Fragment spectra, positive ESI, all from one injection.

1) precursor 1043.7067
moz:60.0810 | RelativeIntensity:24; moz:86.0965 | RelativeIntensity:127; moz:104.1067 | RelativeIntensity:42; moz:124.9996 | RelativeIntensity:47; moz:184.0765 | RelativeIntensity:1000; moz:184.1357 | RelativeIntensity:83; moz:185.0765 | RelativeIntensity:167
Probably LPC 18:1, C26H52NO7P, as [2M+H]+. This ion alone may not settle the call. Estimated probability 0.84. Retention time: 157 s.

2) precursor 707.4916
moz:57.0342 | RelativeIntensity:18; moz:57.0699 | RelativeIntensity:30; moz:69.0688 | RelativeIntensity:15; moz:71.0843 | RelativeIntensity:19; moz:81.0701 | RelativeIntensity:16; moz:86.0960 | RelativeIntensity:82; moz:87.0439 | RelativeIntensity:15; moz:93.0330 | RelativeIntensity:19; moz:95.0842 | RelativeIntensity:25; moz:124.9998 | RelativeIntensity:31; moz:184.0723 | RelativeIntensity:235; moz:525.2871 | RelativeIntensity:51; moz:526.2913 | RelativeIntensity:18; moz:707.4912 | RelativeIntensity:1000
Small ions: 87.0439 C4H7O2+, 86.0960 C5H12N+, 81.0701 C6H9+, 57.0699 C4H9+, 57.0342 C3H5O+. Retention time: 306 s.

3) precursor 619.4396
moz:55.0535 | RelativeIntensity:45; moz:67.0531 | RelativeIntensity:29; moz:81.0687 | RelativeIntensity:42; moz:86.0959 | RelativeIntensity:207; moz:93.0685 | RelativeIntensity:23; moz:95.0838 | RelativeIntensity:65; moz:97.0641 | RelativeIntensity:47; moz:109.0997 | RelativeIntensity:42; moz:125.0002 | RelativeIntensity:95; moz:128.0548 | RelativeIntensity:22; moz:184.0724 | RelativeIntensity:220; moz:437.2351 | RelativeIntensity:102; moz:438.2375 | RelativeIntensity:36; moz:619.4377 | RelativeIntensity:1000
Small ions: 86.0959 C5H12N+, 55.0535 C4H7+. Retention time: 310 s.

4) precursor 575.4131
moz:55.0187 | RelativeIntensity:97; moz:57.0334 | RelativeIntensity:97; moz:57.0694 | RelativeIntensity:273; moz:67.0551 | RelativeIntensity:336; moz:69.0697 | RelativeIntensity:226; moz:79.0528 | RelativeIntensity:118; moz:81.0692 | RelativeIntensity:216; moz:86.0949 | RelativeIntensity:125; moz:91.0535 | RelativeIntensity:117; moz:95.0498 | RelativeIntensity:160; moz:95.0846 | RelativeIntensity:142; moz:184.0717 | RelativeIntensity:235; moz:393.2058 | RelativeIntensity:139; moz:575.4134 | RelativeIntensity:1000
Small ions: 95.0846 C7H11+, 95.0498 C6H7O+, 91.0535 C7H7+, 81.0692 C6H9+, 69.0697 C5H9+, 67.0551 C5H7+, 57.0694 C4H9+, 57.0334 C3H5O+. Retention time: 314 s.

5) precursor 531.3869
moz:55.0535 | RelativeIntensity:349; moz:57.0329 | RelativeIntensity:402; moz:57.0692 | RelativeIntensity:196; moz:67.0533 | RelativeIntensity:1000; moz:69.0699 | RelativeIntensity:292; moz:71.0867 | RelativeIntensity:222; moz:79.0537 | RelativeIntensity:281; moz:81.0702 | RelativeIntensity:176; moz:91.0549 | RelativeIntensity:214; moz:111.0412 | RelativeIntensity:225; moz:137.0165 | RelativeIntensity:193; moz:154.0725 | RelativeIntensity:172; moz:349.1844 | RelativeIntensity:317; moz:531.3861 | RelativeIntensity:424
Small ions: 91.0549 C7H7+, 81.0702 C6H9+, 79.0537 C6H7+, 69.0699 C5H9+, 67.0533 C5H7+, 57.0692 C4H9+, 57.0329 C3H5O+, 55.0535 C4H7+. Retention time: 321 s.

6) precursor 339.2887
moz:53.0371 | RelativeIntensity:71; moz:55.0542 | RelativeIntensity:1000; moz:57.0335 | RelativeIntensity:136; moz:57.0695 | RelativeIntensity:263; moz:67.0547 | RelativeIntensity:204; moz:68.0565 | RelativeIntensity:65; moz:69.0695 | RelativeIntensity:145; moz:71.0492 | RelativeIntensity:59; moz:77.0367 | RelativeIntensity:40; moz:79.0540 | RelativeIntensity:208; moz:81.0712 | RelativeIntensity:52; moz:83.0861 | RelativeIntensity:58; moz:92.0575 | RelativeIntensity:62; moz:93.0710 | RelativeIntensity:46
Assigned ions: 57.0695 C4H9+, 55.0542 C4H7+. C21H39O3+; most likely C21H38O3 as [M+H]+. No structure assigned. Estimated probability 0.79. Retention time: 340 s.
Candidates for C21H38O3 [M+H]+, with the chance of each: Glycidyl oleate, CCCCCCCCC=CCCCCCCCC(=O)OCC1CO1, p=0.30; something else, p=0.70

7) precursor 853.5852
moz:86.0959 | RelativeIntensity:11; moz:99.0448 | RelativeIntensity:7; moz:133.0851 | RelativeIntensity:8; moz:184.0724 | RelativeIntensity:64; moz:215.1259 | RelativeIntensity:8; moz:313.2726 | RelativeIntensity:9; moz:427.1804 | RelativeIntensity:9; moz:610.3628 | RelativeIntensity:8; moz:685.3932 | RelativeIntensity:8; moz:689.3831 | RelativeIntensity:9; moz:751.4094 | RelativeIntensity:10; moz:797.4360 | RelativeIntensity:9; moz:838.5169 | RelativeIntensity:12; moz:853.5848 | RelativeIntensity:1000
Small ions: 99.0448 C5H7O2+, 86.0959 C5H12N+. Retention time: 342 s.

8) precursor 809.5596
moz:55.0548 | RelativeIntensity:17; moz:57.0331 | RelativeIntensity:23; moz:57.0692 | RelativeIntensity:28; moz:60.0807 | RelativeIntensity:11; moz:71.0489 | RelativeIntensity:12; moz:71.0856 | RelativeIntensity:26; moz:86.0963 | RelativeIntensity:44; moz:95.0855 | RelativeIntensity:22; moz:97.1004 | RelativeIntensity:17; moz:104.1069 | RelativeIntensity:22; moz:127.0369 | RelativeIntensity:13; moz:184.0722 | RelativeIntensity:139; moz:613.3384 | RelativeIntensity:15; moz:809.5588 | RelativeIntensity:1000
Small ions: 104.1069 C5H14NO+, 97.1004 C7H13+, 95.0855 C7H11+, 86.0963 C5H12N+, 71.0856 C5H11+, 57.0692 C4H9+, 57.0331 C3H5O+, 55.0548 C4H7+. Retention time: 346 s.

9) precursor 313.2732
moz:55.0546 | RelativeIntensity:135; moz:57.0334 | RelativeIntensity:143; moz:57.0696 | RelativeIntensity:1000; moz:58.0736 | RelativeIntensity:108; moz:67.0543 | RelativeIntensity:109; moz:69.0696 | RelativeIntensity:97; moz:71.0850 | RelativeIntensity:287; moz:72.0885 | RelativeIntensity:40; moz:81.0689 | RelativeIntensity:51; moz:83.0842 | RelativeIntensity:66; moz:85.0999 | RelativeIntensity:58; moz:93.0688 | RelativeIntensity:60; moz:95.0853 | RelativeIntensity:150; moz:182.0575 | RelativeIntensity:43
Main product ions: 71.0850 C5H11+, 57.0696 C4H9+. Probably MG 16:0, C19H38O4, as [M+H-H2O]+. Estimated probability 0.88. Retention time: 353 s.

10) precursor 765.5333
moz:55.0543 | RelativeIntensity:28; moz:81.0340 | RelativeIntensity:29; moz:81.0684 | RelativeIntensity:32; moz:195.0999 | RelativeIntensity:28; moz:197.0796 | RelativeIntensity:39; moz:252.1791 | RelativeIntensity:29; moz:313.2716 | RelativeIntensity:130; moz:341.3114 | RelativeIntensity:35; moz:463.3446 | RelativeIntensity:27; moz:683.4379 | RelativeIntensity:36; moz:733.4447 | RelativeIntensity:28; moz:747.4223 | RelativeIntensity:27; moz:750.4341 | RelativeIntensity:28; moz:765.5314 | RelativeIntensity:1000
Tentative composition C38H78NaO13+. This ion alone may not settle the call. Retention time: 353 s.

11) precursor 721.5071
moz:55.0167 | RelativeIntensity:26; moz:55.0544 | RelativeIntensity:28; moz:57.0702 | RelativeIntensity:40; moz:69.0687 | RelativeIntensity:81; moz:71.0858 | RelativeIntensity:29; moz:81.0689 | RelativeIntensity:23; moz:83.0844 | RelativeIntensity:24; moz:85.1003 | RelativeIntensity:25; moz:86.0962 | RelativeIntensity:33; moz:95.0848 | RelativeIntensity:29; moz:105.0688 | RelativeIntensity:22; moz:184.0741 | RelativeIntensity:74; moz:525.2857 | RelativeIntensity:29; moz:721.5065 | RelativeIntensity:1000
Small ions: 95.0848 C7H11+, 86.0962 C5H12N+, 85.1003 C6H13+, 71.0858 C5H11+, 57.0702 C4H9+, 55.0544 C4H7+. Retention time: 355 s.

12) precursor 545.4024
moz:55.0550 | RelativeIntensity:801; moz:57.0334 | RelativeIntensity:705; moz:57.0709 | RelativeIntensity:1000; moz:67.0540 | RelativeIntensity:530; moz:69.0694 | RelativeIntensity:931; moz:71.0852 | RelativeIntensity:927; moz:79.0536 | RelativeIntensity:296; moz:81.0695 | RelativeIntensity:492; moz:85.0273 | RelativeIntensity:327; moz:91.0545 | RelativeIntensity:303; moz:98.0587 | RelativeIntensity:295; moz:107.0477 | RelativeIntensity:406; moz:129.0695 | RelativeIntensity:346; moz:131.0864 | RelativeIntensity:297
Small ions: 129.0695 C10H9+, 91.0545 C7H7+, 81.0695 C6H9+, 71.0852 C5H11+, 69.0694 C5H9+, 67.0540 C5H7+, 57.0334 C3H5O+, 55.0550 C4H7+. Retention time: 383 s.

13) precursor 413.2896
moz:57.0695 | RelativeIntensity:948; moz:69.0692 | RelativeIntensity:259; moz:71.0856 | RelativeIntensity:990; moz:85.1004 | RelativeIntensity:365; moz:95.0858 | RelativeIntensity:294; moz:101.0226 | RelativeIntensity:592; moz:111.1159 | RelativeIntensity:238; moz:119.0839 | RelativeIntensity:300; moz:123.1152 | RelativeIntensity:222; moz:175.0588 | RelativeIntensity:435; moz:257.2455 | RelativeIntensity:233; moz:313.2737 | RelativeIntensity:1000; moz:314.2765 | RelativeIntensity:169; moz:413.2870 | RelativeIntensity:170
Small ions: 111.1159 C8H15+, 101.0226 C4H5O3+, 95.0858 C7H11+, 85.1004 C6H13+, 71.0856 C5H11+, 69.0692 C5H9+, 57.0695 C4H9+. Retention time: 395 s.

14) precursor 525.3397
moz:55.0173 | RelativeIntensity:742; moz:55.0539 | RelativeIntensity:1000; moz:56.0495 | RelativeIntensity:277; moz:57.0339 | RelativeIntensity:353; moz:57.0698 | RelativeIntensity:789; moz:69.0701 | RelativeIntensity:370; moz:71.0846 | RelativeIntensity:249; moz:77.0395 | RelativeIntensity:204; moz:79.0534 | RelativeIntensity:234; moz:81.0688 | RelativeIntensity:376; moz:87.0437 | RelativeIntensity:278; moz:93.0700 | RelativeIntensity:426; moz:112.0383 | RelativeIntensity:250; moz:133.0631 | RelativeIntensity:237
Small ions: 93.0700 C7H9+, 87.0437 C4H7O2+, 69.0701 C5H9+, 57.0698 C4H9+, 57.0339 C3H5O+, 56.0495 C3H6N+, 55.0539 C4H7+, 55.0173 C3H3O+. Retention time: 415 s.

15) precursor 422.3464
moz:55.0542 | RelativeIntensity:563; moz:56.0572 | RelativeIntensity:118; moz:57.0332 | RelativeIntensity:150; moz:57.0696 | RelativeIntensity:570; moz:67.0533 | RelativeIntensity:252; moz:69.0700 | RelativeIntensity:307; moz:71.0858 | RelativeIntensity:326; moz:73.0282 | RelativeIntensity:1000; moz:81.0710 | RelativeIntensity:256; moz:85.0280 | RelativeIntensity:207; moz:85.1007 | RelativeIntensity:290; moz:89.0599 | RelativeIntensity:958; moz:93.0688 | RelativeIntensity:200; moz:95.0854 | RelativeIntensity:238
Tentative formulas, best first: C22H48NO6+ (78% of fragment height). Small ions: 89.0599 C4H9O2+, 85.1007 C6H13+, 73.0282 C3H5O2+, 71.0858 C5H11+, 69.0700 C5H9+, 67.0533 C5H7+, 57.0696 C4H9+, 55.0542 C4H7+. Retention time: 418 s.

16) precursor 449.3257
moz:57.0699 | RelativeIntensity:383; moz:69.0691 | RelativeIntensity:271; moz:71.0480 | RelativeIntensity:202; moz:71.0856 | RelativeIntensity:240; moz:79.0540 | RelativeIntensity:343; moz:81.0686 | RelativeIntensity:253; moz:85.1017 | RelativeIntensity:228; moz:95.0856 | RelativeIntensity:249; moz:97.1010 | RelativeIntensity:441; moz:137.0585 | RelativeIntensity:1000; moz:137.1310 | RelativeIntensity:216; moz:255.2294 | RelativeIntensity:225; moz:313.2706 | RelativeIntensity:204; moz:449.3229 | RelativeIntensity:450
Small ions: 97.1010 C7H13+, 95.0856 C7H11+, 85.1017 C6H13+, 79.0540 C6H7+, 71.0856 C5H11+, 69.0691 C5H9+, 57.0699 C4H9+. Retention time: 423 s.

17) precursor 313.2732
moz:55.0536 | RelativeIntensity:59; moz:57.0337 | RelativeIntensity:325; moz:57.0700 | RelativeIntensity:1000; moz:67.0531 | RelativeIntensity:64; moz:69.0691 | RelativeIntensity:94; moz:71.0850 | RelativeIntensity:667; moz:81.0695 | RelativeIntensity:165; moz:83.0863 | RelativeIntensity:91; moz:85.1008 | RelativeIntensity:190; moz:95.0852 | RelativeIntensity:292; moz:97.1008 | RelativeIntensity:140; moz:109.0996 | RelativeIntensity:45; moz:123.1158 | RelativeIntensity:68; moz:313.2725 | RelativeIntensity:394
Assigned ions: 95.0852 C7H11+, 85.1008 C6H13+, 81.0695 C6H9+, 71.0850 C5H11+, 57.0700 C4H9+, 57.0337 C3H5O+. Tentatively the lipid MG 16:0 (C19H38O4, [M+H-H2O]+). Estimated probability 0.51. Retention time: 428 s.

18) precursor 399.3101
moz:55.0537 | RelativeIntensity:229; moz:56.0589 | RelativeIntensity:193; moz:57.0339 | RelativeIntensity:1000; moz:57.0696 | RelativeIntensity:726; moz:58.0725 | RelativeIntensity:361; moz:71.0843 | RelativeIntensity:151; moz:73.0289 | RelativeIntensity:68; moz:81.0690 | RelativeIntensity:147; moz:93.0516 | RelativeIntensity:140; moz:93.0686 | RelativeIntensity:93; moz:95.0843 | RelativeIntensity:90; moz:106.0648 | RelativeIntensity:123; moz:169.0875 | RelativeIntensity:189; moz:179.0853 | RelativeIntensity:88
Peaks explained: 57.0696 C4H9+, 57.0339 C3H5O+, 55.0537 C4H7+. Tentative composition C23H43O5+. Estimated probability 0.73. Retention time: 431 s.

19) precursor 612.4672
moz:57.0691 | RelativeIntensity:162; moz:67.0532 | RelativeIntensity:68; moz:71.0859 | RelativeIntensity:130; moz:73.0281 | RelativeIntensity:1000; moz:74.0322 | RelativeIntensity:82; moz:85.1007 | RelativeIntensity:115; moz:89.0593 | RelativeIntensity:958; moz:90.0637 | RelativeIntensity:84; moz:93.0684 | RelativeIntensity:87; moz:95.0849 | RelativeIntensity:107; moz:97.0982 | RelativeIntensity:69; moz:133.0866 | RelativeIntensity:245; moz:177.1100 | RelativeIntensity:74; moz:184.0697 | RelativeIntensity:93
Small ions: 133.0866 C6H13O3+, 95.0849 C7H11+, 89.0593 C4H9O2+, 85.1007 C6H13+, 73.0281 C3H5O2+, 71.0859 C5H11+, 57.0691 C4H9+. Retention time: 433 s.

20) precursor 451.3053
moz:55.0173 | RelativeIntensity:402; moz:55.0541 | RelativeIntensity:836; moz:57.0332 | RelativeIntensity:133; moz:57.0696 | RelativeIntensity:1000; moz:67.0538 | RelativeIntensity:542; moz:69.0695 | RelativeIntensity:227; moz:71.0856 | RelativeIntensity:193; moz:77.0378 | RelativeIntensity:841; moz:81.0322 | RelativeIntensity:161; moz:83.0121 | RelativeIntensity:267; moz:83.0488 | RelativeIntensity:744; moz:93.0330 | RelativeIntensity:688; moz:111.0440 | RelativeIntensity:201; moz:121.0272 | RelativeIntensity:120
Assigned ions: 93.0330 C6H5O+, 83.0488 C5H7O+, 77.0378 C6H5+, 67.0538 C5H7+, 57.0696 C4H9+, 55.0541 C4H7+. Tentative composition C26H43O6+. Estimated probability 0.68. Retention time: 434 s.

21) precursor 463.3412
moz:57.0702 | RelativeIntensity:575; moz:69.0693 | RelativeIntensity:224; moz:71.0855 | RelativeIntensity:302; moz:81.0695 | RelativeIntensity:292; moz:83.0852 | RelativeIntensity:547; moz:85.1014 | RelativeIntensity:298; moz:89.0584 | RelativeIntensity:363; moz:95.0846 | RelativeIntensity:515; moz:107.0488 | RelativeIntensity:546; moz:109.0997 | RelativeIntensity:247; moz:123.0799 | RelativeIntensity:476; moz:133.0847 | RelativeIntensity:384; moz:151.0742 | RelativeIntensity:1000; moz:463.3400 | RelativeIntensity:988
Small ions: 95.0846 C7H11+, 85.1014 C6H13+, 83.0852 C6H11+, 81.0695 C6H9+, 71.0855 C5H11+, 69.0693 C5H9+, 57.0702 C4H9+. Retention time: 437 s.

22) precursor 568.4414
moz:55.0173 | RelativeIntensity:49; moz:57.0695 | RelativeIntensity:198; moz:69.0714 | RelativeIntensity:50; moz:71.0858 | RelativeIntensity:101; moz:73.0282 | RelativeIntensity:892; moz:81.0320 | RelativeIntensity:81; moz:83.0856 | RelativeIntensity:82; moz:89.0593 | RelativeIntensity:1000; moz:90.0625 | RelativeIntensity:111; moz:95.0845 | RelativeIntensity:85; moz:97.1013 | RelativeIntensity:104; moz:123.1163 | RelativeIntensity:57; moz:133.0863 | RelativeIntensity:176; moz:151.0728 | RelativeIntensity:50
Peaks explained: 133.0863 C6H13O3+, 97.1013 C7H13+, 89.0593 C4H9O2+, 73.0282 C3H5O2+, 71.0858 C5H11+, 57.0695 C4H9+. Tentative composition C29H62NO9+. Estimated probability 0.58. Retention time: 439 s.

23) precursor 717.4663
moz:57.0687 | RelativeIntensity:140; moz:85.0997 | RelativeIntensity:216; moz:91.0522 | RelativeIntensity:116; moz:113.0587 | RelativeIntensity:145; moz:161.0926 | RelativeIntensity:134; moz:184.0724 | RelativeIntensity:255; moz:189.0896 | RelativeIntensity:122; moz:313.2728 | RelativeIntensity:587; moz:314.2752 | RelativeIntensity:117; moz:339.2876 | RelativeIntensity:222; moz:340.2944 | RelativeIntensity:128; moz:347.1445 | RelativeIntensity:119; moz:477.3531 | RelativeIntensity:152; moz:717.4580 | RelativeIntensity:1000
Unknown. Retention time: 442 s.

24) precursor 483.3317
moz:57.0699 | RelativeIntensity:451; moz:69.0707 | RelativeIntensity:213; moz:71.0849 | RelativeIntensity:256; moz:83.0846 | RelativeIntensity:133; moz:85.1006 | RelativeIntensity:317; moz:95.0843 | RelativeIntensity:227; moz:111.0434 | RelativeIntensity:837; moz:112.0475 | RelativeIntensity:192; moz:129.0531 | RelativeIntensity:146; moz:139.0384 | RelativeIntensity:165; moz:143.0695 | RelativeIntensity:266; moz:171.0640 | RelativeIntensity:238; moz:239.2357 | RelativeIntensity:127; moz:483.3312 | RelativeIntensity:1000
Peaks explained: 143.0695 C7H11O3+, 111.0434 C6H7O2+, 85.1006 C6H13+, 71.0849 C5H11+, 69.0707 C5H9+, 57.0699 C4H9+. Tentative composition C27H47O7+. Estimated probability 0.61. Retention time: 444 s.

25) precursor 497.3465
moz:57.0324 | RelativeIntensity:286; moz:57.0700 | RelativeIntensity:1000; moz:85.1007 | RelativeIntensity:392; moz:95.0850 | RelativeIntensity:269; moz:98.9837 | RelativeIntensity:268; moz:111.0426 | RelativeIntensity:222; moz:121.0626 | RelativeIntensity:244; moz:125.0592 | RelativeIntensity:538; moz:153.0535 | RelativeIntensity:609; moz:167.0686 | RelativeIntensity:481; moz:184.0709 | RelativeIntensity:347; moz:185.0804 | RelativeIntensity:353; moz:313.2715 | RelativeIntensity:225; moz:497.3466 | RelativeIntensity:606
Small ions: 95.0850 C7H11+, 85.1007 C6H13+, 57.0700 C4H9+. Retention time: 455 s.

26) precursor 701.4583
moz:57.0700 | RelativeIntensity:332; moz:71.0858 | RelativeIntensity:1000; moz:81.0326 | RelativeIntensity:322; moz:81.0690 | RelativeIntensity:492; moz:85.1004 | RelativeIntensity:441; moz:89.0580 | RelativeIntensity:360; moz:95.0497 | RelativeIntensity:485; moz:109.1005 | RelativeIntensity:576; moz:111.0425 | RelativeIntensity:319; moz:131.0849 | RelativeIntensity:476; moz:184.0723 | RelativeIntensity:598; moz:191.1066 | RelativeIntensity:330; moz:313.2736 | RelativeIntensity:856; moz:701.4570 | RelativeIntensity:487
Small ions: 131.0849 C10H11+, 109.1005 C8H13+, 95.0497 C6H7O+, 85.1004 C6H13+, 81.0690 C6H9+, 71.0858 C5H11+, 57.0700 C4H9+. Retention time: 456 s.

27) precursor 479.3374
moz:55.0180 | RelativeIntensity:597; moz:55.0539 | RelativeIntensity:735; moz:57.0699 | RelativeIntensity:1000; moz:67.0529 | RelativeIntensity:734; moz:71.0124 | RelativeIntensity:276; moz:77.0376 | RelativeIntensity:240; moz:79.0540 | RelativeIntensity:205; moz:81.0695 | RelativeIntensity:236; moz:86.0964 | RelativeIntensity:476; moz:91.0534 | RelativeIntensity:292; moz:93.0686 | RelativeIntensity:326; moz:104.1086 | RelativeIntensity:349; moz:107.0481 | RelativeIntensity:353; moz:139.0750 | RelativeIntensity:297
Small ions: 91.0534 C7H7+, 86.0964 C5H12N+, 81.0695 C6H9+, 79.0540 C6H7+, 71.0124 C3H3O2+, 57.0699 C4H9+, 55.0539 C4H7+, 55.0180 C3H3O+. Retention time: 459 s.

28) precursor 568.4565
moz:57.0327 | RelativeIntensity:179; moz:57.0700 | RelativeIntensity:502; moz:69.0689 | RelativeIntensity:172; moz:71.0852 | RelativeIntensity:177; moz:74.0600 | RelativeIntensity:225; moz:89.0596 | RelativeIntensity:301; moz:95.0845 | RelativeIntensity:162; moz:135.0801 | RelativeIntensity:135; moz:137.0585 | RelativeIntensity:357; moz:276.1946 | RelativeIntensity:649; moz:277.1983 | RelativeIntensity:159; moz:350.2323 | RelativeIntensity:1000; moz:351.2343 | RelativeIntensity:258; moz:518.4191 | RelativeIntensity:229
Peaks explained: 276.1946 C17H26NO2+, 57.0700 C4H9+. Tentative composition C33H62NO6+. Estimated probability 0.67. Retention time: 461 s.

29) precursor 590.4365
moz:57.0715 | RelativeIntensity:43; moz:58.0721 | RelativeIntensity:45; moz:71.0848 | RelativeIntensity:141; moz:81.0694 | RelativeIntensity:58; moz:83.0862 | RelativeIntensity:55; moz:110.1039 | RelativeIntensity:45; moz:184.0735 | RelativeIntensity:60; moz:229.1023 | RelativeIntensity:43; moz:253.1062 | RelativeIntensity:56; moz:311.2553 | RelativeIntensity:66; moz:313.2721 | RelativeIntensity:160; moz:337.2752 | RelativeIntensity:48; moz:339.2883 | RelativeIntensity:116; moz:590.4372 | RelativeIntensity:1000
Tentative formulas, best first: C30H60N3O8+ (78% of fragment height). Small ions: 83.0862 C6H11+, 81.0694 C6H9+, 71.0848 C5H11+. Retention time: 461 s.

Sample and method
Organism: Tunicata
MS platform: 6545 Q-TOF LC/MS
Preparation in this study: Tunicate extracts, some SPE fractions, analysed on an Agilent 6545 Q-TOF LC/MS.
Study design: Tunicates (mainly Didemnum and Lissoclinum) were collected in 2018 and extracted for LC-MS/MS natural product profiling. The runs are specimen extracts, fractions and blanks.
Sample: method: Agilent 6545 Q-TOF LC/MS; material: tunicate
Dataset: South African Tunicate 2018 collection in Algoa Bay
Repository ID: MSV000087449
